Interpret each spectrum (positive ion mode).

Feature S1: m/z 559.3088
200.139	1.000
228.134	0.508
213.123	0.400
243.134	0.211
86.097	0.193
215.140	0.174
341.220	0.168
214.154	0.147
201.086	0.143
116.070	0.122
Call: C24H43N6O9+; most likely C24H42N6O9 as [M+H]+. No structure assigned. RT = 182 s.
Annotated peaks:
- m/z 341.220 C21H29N2O2+
- m/z 228.134 C10H18N3O3+
- m/z 213.123 C10H17N2O3+
- m/z 201.086 C8H13N2O4+
- m/z 200.139 C9H18N3O2+
- m/z 116.070 C5H10NO2+
- m/z 86.097 C5H12N+

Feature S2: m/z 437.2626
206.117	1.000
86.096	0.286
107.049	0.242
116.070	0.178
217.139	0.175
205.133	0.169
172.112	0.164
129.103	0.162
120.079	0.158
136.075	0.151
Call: Low-mass fragments fit 172.112 C12H14N+, 136.075 C8H10NO+, 116.070 C5H10NO2+, 107.049 C7H7O+, 86.096 C5H12N+. Commonly read as 136.075 (tyrosine immonium), 86.096 (leucine or isoleucine immonium), though other structures fit. Formula: undetermined. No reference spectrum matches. RT = 183 s

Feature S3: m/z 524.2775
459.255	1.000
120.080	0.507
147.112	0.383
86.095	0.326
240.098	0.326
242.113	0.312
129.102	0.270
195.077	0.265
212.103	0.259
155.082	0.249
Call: Low-mass fragments fit 147.112 C6H15N2O2+, 129.102 C6H13N2O+, 120.080 C8H10N+. Commonly read as 120.080 (phenylalanine immonium), though other structures fit. Formula: undetermined. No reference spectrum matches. RT = 184 s

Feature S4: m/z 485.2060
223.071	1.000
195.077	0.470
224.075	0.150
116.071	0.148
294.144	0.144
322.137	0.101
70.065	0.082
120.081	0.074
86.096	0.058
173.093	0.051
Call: Low-mass fragments fit 120.081 C8H10N+, 116.071 C5H10NO2+, 86.096 C5H12N+, 70.065 C4H8N+. Formula: undetermined. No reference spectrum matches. RT = 184 s

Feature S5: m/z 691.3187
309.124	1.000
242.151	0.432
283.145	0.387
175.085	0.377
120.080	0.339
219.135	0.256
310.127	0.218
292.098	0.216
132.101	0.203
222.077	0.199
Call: Tentative composition C33H47N4O12+. This scan alone may not settle the call. RT = 187 s.
Annotated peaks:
- m/z 309.124 C18H17N2O3+
- m/z 292.098 C6H18N3O10+
- m/z 175.085 C10H11N2O+
- m/z 132.101 C6H14NO2+
- m/z 120.080 C8H10N+

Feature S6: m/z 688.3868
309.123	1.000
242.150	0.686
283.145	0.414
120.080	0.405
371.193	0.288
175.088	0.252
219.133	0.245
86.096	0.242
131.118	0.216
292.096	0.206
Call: Tentative composition C30H54N7O11+. RT = 187 s.
Annotated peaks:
- m/z 371.193 C16H27N4O6+
- m/z 309.123 C18H17N2O3+
- m/z 292.096 C18H14NO3+
- m/z 242.150 C11H20N3O3+
- m/z 219.133 C9H19N2O4+
- m/z 131.118 C6H15N2O+
- m/z 120.080 C8H10N+
- m/z 86.096 C5H12N+

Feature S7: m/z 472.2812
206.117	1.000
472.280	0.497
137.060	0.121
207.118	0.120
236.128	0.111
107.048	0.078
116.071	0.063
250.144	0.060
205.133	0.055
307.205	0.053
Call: C26H38N3O5+; most likely C26H37N3O5 as [M+H]+. No structure assigned. Class: Phenols. RT = 189 s.
Annotated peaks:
- m/z 472.280 precursor
- m/z 307.205 C22H27O+
- m/z 250.144 C14H20NO3+
- m/z 236.128 C13H18NO3+
- m/z 206.117 C12H16NO2+
- m/z 205.133 C12H17N2O+
- m/z 137.060 C8H9O2+
- m/z 116.071 C5H10NO2+
Structure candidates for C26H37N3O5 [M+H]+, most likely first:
- COc1cc(CCC(=O)NCCCCNCCCNC(=O)CCc2ccc(O)cc2)ccc1O (in silico), p=17%
- COc1cc(CCC(=O)NCCCCNCCCNC(=O)CCc2cccc(O)c2)ccc1O (in silico), p=3%
- none of these, p=80%

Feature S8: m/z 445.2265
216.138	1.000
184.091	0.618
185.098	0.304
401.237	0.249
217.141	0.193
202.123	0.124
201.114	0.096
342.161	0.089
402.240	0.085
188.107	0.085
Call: Losses from the precursor: CO2 to 401.237. Candidate ion formulas, none certain: C23H33N4O3S+ (score 0.12, explains 79%). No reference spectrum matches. RT = 192 s

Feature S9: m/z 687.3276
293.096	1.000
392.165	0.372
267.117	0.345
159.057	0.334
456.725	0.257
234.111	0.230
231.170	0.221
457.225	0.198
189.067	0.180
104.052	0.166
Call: Formula: undetermined. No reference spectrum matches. RT = 194 s

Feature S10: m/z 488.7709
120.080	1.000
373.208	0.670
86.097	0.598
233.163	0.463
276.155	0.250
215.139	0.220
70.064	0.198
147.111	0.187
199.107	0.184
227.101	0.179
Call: Low-mass fragments fit 120.080 C8H10N+, 86.097 C5H12N+. Commonly read as 120.080 (phenylalanine immonium), 86.097 (leucine or isoleucine immonium), though other structures fit. Formula: undetermined. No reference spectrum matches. RT = 197 s

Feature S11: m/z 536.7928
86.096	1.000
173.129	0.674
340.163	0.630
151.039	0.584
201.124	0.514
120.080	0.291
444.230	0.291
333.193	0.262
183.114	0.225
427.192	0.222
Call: Low-mass fragments fit 120.080 C8H10N+, 86.096 C5H12N+. Commonly read as 120.080 (phenylalanine immonium), 86.096 (leucine or isoleucine immonium), though other structures fit. Formula: undetermined. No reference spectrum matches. RT = 197 s

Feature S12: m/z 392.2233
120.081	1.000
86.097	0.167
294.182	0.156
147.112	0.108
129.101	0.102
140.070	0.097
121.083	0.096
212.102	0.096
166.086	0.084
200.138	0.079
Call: Low-mass fragments fit 147.112 C6H15N2O2+, 120.081 C8H10N+. Commonly read as 120.081 (phenylalanine immonium), though other structures fit. Formula: undetermined. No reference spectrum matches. RT = 197 s

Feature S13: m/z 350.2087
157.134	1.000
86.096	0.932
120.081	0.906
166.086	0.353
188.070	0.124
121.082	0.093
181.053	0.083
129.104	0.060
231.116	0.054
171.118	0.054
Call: [M+H]+ of C18H27N3O4; a weak lead is Ile-Ala-Phe, CCC(C)C(N)C(=O)NC(C)C(=O)NC(Cc1ccccc1)C(=O)O or something close to it. Class: Polypeptides. RT = 199 s.
Annotated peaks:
- m/z 188.070 C11H10NO2+
- m/z 166.086 C9H12NO2+
- m/z 157.134 C8H17N2O+
- m/z 120.081 C8H10N+
- m/z 86.096 C5H12N+
Structure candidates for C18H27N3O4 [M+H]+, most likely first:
- Ile-Ala-Phe, CCC(C)C(N)C(=O)NC(C)C(=O)NC(Cc1ccccc1)C(=O)O, p=70%
- Leu-Ala-Phe, CC(C)CC(N)C(=O)NC(C)C(=O)NC(Cc1ccccc1)C(=O)O, p=6%
- none of these, p=24%

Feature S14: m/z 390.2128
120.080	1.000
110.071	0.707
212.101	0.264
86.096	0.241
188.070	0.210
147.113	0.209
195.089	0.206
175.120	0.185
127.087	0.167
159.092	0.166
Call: Low-mass fragments fit 159.092 C10H11N2+, 147.113 C6H15N2O2+, 127.087 C6H11N2O+, 120.080 C8H10N+, 110.071 C5H8N3+, 86.096 C5H12N+. Commonly read as 159.092 (tryptophan immonium), 120.080 (phenylalanine immonium), 110.071 (histidine immonium), though other structures fit. Formula: undetermined. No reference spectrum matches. RT = 199 s

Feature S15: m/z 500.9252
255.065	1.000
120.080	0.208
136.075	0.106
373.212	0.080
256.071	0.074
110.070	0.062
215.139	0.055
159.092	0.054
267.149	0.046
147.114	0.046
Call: Low-mass fragments fit 120.080 C8H10N+, 110.070 C5H8N3+. Commonly read as 120.080 (phenylalanine immonium), though other structures fit. Formula: undetermined. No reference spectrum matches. RT = 200 s

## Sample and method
Organism: Acinonyx jubatus
Instrument: maXis
Study: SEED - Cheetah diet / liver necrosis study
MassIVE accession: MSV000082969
